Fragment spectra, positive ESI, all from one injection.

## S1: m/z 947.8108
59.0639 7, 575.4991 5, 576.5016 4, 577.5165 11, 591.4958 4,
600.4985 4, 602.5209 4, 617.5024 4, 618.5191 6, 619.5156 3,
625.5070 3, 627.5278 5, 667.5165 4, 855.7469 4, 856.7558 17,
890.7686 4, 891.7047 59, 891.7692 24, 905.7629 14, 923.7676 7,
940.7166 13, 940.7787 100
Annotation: Tentative composition C58H108NO8+. The selected precursor is its M+1 isotope peak. tR 555 s.

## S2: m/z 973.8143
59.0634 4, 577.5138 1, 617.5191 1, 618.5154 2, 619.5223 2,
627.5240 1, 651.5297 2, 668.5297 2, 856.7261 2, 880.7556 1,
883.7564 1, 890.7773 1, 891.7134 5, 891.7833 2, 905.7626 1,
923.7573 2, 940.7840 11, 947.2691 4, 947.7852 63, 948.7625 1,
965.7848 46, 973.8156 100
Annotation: Tentative composition C59H109N2O8+. This ion alone may not settle the call. tR 556 s.

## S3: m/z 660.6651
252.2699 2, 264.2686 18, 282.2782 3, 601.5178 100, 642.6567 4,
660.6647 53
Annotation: Tentative composition C44H86NO2+. Some main peaks are unassigned, so the spectrum may be mixed. tR 556 s.

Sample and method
Organism: Rattus norvegicus
Study design: Rats received bilateral rotator cuff tears of the supraspinatus muscle. Muscle lipidomes were profiled at 0, 10, 30 and 60 days after surgery to follow changes over time.
Preparation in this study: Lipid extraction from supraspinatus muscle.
Setting: left shoulder
Time: 60 days after surgery
Material: supraspinatus muscle
Health: rotator cuff tear
Study: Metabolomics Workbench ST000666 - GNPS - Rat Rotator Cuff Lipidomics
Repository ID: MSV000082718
